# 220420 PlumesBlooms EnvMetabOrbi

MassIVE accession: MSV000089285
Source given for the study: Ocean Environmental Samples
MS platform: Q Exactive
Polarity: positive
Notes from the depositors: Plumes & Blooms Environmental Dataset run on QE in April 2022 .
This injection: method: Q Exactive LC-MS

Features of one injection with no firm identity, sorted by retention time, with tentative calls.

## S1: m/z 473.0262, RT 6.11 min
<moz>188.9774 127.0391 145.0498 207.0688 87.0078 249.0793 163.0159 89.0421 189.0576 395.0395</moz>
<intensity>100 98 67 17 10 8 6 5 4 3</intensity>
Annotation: Low-mass fragments fit 145.0498 C6H9O4+, 127.0391 C6H7O3+, 87.0078 C3H3O3+. No confident formula. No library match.

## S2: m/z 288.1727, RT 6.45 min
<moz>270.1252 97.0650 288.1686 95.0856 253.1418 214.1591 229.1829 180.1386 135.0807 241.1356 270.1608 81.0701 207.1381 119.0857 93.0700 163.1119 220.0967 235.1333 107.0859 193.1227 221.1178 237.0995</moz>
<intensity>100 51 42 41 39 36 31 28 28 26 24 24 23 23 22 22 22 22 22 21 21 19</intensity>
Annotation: Low-mass fragments fit 163.1119 C11H15O+, 135.0807 C9H11O+, 119.0857 C9H11+, 107.0859 C8H11+, 97.0650 C6H9O+, 95.0856 C7H11+, 93.0700 C7H9+, 81.0701 C6H9+. No confident formula. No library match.

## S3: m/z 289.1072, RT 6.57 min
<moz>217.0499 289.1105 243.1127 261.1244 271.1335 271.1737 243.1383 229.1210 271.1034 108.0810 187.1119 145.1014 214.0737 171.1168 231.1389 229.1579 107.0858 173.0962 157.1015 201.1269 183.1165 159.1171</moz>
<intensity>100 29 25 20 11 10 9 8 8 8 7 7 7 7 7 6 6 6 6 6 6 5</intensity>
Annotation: Tentative composition C16H17O5+. Another ion of the same compound would help confirm this.
Assigned peaks: 107.0858 C8H11+ | 145.1014 C11H13+ | 157.1015 C12H13+ | 159.1171 C12H15+ | 171.1168 C13H15+ | 173.0962 C12H13O+ | 183.1165 C14H15+ | 187.1119 C13H15O+ | 201.1269 C14H17O+ | 217.0499 C12H9O4+ | 289.1105 C16H17O5+ precursor
